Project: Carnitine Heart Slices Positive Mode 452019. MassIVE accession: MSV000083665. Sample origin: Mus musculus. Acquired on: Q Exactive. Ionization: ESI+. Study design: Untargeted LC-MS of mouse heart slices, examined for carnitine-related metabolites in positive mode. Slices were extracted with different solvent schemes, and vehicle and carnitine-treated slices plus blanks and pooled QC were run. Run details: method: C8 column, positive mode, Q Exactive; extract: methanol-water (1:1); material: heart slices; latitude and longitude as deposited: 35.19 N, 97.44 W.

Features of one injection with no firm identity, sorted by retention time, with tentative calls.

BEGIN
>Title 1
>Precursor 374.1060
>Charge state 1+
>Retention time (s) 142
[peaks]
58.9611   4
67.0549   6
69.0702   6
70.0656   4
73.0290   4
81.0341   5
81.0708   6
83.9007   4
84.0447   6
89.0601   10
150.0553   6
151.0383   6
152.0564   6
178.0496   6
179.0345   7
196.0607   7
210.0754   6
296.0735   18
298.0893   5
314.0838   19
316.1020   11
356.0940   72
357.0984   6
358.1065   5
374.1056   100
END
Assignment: Likely formula C13H21NO10 ([M+Na]+, ion C13H21NNaO10+).

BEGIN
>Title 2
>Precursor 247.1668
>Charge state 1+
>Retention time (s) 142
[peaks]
55.0550   4 C4H7+
56.9653   4
57.0343   2
57.0706   2
59.0499   2
67.0549   7 C5H7+
69.0705   17 C5H9+
79.0547   7 C6H7+
81.0704   7 C6H9+
83.0606   2
84.9601   5
91.0548   5 C7H7+
93.0703   6 C7H9+
95.0495   2
95.0859   5 C7H11+
97.0650   2
105.0700   3
107.0856   2
115.0757   15
117.0698   2
121.1016   3
124.0871   100 C6H10N3+
125.0903   7
133.1011   2
148.0865   2
165.1133   1
224.9282   3
247.1665   7 precursor
END
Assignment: Tentative composition C12H19N6+.

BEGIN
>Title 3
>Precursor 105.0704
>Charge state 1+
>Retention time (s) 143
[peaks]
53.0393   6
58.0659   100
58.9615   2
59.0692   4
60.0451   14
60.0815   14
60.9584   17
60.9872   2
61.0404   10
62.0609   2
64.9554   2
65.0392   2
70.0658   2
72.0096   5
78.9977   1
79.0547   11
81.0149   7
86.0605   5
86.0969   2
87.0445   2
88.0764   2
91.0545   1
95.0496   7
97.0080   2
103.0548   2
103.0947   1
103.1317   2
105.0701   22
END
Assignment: Fragments with one fitting formula: 79.0547 C6H7+, 53.0393 C4H5+.

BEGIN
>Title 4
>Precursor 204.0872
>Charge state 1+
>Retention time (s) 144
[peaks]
55.0550   29 C4H7+
55.9351   18
56.9656   22
60.0451   21 C2H6NO+
67.0546   27 C5H7+
79.0547   23 C6H7+
80.9455   21
81.0703   23 C6H9+
84.0449   52 C4H6NO+
84.9601   19
91.0547   20 C7H7+
93.0702   31 C7H9+
95.0163   18
96.0448   28 C5H6NO+
98.0602   31 C5H8NO+
107.0859   21
112.1122   50
113.9640   32
116.0531   28
121.1013   19
126.0549   77 C6H8NO2+
129.1387   36
131.0857   23
138.0549   100 C7H8NO2+
139.9821   50
141.9781   21
144.0655   63 C6H10NO3+
149.0230   21
END
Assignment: Tentative composition C8H14NO5+.
Possible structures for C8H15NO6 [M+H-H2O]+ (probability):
  N-acetylglucosamine, CC(=O)NC1C(O)OC(CO)C(O)C1O: 0.10
  N-Acetyl-D-Mannosamine, CC(=O)NC(C=O)C(O)C(O)C(O)CO: 0.09
  none of these: 0.81

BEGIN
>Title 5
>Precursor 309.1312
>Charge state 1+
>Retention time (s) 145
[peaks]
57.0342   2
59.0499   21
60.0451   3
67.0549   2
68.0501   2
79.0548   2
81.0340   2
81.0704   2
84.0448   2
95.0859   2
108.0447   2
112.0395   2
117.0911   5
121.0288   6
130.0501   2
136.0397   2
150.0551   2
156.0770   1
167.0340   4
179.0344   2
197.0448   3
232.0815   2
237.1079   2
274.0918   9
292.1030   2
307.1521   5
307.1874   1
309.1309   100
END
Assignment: Fragments with one fitting formula: 156.0770 C6H10N3O2+, 130.0501 C5H8NO3+, 117.0911 C6H13O2+, 112.0395 C5H6NO2+, 108.0447 C6H6NO+, 95.0859 C7H11+, 84.0448 C4H6NO+, 81.0704 C6H9+, 81.0340 C5H5O+, 79.0548 C6H7+, 68.0501 C4H6N+, 67.0549 C5H7+, 60.0451 C2H6NO+, 59.0499 C3H7O+, 57.0342 C3H5O+.

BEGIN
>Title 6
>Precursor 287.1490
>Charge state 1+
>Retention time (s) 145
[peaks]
55.0549   2
57.0706   6 C4H9+
67.0550   8 C5H7+
69.0341   17 C4H5O+
69.0706   7 C5H9+
71.0501   2
71.0831   2
79.0548   2
81.0704   7 C6H9+
83.0859   2
84.9603   5
90.9771   5
91.0546   5 C7H7+
93.0702   3
95.0859   8 C7H11+
97.0651   2
107.0857   5 C8H11+
109.0650   2
109.1010   2
113.0600   100 C6H9O2+
114.0635   5
117.0706   2
121.1016   2
133.1014   3
184.1694   15
220.9347   2
267.1968   2
287.1467   9 precursor
END
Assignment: Likely formula C14H22O6 ([M+H]+, ion C14H23O6+).
Possible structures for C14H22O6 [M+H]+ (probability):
  C=C(C)C(=O)OCCOCCOCCOC(=O)C(=C)C: 0.38
  none of these: 0.62

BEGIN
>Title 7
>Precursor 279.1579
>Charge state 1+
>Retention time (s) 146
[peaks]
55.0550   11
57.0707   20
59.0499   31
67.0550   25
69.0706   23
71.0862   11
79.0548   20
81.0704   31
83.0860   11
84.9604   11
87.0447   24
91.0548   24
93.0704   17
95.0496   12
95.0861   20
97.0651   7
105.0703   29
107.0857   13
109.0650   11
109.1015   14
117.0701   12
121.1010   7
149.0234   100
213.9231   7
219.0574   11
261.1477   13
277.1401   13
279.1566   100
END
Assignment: Precursor loses H2O to 261.1477. Tentative formulas, best first: C16H23O4+ (score 0.69, explains 88%). Assuming C16H23O4+: fragment formulas: 149.0234 C8H5O3+, 121.1010 C9H13+, 117.0701 C9H9+, 109.1015 C8H13+, 109.0650 C7H9O+, 107.0857 C8H11+, 105.0703 C8H9+, 97.0651 C6H9O+, 95.0861 C7H11+, 95.0496 C6H7O+, 93.0704 C7H9+, 91.0548 C7H7+, 87.0447 C4H7O2+, 83.0860 C6H11+, 81.0704 C6H9+, 79.0548 C6H7+, 71.0862 C5H11+, 69.0706 C5H9+, 67.0550 C5H7+, 59.0499 C3H7O+, 57.0707 C4H9+, 55.0550 C4H7+. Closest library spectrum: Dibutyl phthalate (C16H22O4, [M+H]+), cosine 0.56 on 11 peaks; too weak to name it.

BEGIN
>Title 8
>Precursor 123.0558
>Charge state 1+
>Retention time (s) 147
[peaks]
53.0393   1 C4H5+
55.0550   1 C4H7+
67.0549   2 C5H7+
78.0343   2 C5H4N+
79.0185   1 C5H3O+
79.0547   4
80.0500   18 C5H6N+
81.0453   1 C4H5N2+
81.0533   1
81.0704   4
82.0657   1
83.0609   4
84.0450   1
93.0702   1
94.0657   1
95.0495   9
95.0859   1
96.0448   12 C5H6NO+
100.0249   1
105.0339   2
105.0450   1 C6H5N2+
105.0702   1
106.0291   2 C6H4NO+
107.0607   1
112.0397   1
123.0554   100 precursor
END
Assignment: Tentatively Nicotinamide, NC(=O)c1cccnc1 or a related isomer (C6H6N2O, [M+H]+). Likely class: Pyridines and derivatives.
Possible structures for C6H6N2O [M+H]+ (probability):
  Nicotinamide, NC(=O)c1cccnc1: 0.42
  none of these: 0.58

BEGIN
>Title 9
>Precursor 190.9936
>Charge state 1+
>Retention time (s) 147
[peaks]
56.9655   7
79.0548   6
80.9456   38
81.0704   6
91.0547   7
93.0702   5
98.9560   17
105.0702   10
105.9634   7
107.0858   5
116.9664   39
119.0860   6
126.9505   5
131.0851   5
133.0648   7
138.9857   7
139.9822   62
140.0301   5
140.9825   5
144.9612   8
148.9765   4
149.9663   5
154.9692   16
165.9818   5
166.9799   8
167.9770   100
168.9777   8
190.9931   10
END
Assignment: Reads as inorganic or metal-containing ion.

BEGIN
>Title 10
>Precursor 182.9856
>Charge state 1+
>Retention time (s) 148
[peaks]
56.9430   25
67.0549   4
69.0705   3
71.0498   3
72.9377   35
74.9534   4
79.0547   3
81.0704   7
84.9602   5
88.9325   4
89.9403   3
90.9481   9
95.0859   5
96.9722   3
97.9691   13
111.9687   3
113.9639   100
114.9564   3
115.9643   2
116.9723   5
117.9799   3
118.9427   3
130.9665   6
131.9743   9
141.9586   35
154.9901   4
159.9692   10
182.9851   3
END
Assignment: Reads as inorganic or metal-containing ion.

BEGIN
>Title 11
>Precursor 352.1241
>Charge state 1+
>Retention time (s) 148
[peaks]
60.0452   27 C2H6NO+
67.0549   9 C5H7+
68.0502   10 C4H6N+
81.0338   9 C5H5O+
84.0448   9 C4H6NO+
95.0494   11 C6H7O+
103.0392   10 C4H7O3+
112.0396   11 C5H6NO2+
121.0285   57 C7H5O2+
123.0443   12 C7H7O2+
126.0549   9 C6H8NO2+
136.0392   10 C7H6NO2+
138.0550   9 C7H8NO2+
150.0550   15 C8H8NO2+
151.0389   19 C8H7O3+
154.0497   12 C7H8NO3+
167.0337   29 C8H7O4+
178.0498   9 C9H8NO3+
179.0336   27 C9H7O4+
196.0611   15
197.0442   24
214.0712   9 C9H12NO5+
232.0814   9 C9H14NO6+
256.0820   9 C11H14NO6+
274.0917   100
275.0948   11
316.1021   12
334.1125   23
END
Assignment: Likely formula C13H21NO10 ([M+H]+, ion C13H22NO10+). Likely class: Organooxygen compounds.
Possible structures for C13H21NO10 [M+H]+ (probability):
  N-Acetyl-9-O-acetylneuraminic acid, CC(=O)NC1C(O)CC(O)(C(=O)O)OC1C(O)C(O)COC(C)=O: 0.28
  CC(=O)NC1C(OC(C)=O)CC(O)(C(=O)O)OC1C(O)C(O)CO: 0.12
  7-O-Acetyl-N-acetylneuraminic acid, CC(=O)NC1C(O)CC(O)(C(=O)O)OC1C(OC(C)=O)C(O)CO: 0.07
  CC(=O)NC1C(O)CC(OC(C)=O)(C(=O)O)OC1C(O)C(O)CO: 0.04
  CC(=O)N(C(C)=O)C1C(O)CC(O)(C(=O)O)OC1C(O)C(O)CO: 0.03
  none of these: 0.46

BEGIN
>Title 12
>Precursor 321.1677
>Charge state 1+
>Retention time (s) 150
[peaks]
55.0551   1 C4H7+
59.0498   1 C3H7O+
67.0550   1 C5H7+
69.0705   1 C5H9+
72.8786   1
79.0548   1 C6H7+
81.0704   1 C6H9+
91.0545   1 C7H7+
93.0703   1 C7H9+
95.0856   1 C7H11+
97.0651   2 C6H9O+
100.0669   1
105.0704   1 C8H9+
107.0860   1 C8H11+
109.1013   1 C8H13+
115.0753   1 C6H11O2+
117.0703   1 C9H9+
121.1011   1 C9H13+
145.1012   1 C11H13+
147.1173   1 C11H15+
149.0230   1 C8H5O3+
258.9048   1
303.1579   1 C16H24NaO4+
305.1718   3
319.1533   1
319.2240   1
321.1668   100 precursor
END
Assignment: Tentative composition C16H26NaO5+. A better scan would help confirm this.

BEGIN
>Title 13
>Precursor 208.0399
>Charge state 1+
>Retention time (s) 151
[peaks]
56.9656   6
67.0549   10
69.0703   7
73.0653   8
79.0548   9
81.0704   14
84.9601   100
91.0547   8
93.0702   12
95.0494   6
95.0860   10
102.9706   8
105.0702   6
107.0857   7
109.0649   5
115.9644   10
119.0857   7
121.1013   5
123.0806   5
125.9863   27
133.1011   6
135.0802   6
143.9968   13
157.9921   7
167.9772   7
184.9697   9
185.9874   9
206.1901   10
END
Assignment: Fragments with one fitting formula: 73.0653 C4H9O+.

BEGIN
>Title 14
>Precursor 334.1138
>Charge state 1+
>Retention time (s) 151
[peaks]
60.0452   47 C2H6NO+
67.0548   11 C5H7+
79.0548   11 C6H7+
81.0704   12 C6H9+
95.0495   25 C6H7O+
95.0858   23 C7H11+
96.0451   18 C5H6NO+
97.0288   10 C5H5O2+
103.0393   18 C4H7O3+
107.0856   12 C8H11+
121.0286   75 C7H5O2+
123.0442   25 C7H7O2+
150.0550   22 C8H8NO2+
151.0391   23 C8H7O3+
167.0338   24 C8H7O4+
178.0497   11 C9H8NO3+
179.0341   26 C9H7O4+
196.0607   22 C9H10NO4+
197.0445   25 C9H9O5+
214.0707   21 C9H12NO5+
230.0460   23 C12H8NO4+
232.0818   12 C9H14NO6+
274.0913   100
314.0845   18
316.1019   9
332.0945   32
332.2132   24
334.1094   38
END
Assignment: Ion formula C13H20NO9+; adduct and structure open.

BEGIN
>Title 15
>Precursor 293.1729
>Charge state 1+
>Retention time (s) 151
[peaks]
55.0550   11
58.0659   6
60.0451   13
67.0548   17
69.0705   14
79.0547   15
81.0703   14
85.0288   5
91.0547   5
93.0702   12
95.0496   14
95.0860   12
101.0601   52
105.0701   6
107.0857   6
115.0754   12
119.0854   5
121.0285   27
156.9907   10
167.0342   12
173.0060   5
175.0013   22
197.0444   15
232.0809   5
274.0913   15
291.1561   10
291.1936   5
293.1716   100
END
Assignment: Fragments with one fitting formula: 119.0854 C9H11+, 115.0754 C6H11O2+, 107.0857 C8H11+, 101.0601 C5H9O2+, 95.0860 C7H11+, 95.0496 C6H7O+, 93.0702 C7H9+, 91.0547 C7H7+, 85.0288 C4H5O2+, 81.0703 C6H9+, 79.0547 C6H7+, 69.0705 C5H9+, 67.0548 C5H7+, 60.0451 C2H6NO+, 58.0659 C3H8N+, 55.0550 C4H7+.

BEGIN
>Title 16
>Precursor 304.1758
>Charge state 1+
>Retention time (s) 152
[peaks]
55.0551   3
67.0547   1
69.0341   12 C4H5O+ (*C(=O)C(=C)C)
69.0705   4 C5H9+
81.0705   2
83.0859   4
84.9603   2
97.1015   2
113.0599   100 C6H9O2+ (*CCOC(=O)C(=C)C)
114.0634   7
156.9908   2
167.9935   11
168.9907   5
175.0009   4
184.9861   2
281.1154   3
END
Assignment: [M+NH4]+ of C14H22O6, probably C=C(C)C(=O)OCCOCCOCCOC(=O)C(=C)C. Likely class: Carboxylic acids and derivatives.
Possible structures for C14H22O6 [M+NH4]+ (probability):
  C=C(C)C(=O)OCCOCCOCCOC(=O)C(=C)C: 0.71
  none of these: 0.29

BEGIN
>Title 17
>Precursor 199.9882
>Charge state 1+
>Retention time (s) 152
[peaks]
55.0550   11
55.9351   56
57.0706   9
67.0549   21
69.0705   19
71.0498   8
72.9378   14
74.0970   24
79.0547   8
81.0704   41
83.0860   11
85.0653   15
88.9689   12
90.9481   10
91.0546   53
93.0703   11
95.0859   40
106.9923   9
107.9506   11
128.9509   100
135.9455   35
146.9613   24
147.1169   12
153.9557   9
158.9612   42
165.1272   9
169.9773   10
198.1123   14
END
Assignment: Probably not a sample metabolite as such: iron adduct ion, FeC5H8N2O3+.

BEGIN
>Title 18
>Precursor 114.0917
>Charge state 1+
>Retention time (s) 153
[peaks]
55.0185   1 C3H3O+
55.0550   1 C4H7+
67.0549   2 C5H7+
68.0501   3 C4H6N+
69.0341   14 C4H5O+
69.0705   12 C5H9+
70.0294   2 C3H4NO+
70.0657   5 C4H8N+
71.0498   1 C4H7O+
71.9408   1
72.0448   1 C3H6NO+
72.0814   1 C4H10N+
72.9377   16
73.0654   1 C4H9O+
74.9381   2
79.0548   8 C6H7+
86.0604   1 C4H8NO+
86.0717   3
89.0024   7
90.0009   3
90.9481   4
96.0083   1
96.0812   6 C6H10N+
97.0652   2 C6H9O+
98.0075   2
99.0063   1
112.0509   2
114.0915   100 precursor
END
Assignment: Likely formula C6H11NO ([M+H]+, ion C6H12NO+).
Possible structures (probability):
  Caprolactam, OC1=NCCCCC1 as [M+H]+: 0.39
  Aminocaproic acid, NCCCCCC(=O)O as [M+H-H2O]+: 0.15
  none of these: 0.46

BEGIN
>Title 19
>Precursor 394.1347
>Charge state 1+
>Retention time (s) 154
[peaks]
57.0706   18 C4H9+
60.0450   5 C2H6NO+
70.0659   4
71.0861   18 C5H11+
79.0548   6 C6H7+
81.0704   12 C6H9+
84.0812   5 C5H10N+
95.0497   4 C6H7O+
96.0445   5 C5H6NO+
121.0281   11 C7H5O2+
134.0603   5 C8H8NO+
136.0394   10 C7H6NO2+
136.0618   24 C4H10NO4+
149.0233   100 C8H5O3+
150.0267   52
150.0550   15 C8H8NO2+
151.0279   5
151.0389   20 C8H7O3+
167.0341   12 C8H7O4+
168.0652   5 C8H10NO3+
178.0501   15 C9H8NO3+
179.0338   39 C9H7O4+
182.0444   14 C8H8NO4+
196.0602   17 C9H10NO4+
238.0710   6
316.1028   37 C13H18NO8+
358.1126   5
376.1233   19
END
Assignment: Likely formula C15H23NO11 ([M+H]+, ion C15H24NO11+).
Possible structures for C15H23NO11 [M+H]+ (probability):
  CC(=O)NC1C(O)CC(O)(C(=O)O)OC1C(OC(C)=O)C(O)COC(C)=O: 0.19
  CC(=O)NC(C(O)CC(=O)C(=O)O)C(O)C(OC(C)=O)C(O)COC(C)=O: 0.05
  CC(=O)NC1C(O)CC(O)(C(=O)O)OC1C(O)C(COC(C)=O)OC(C)=O: 0.04
  none of these: 0.72
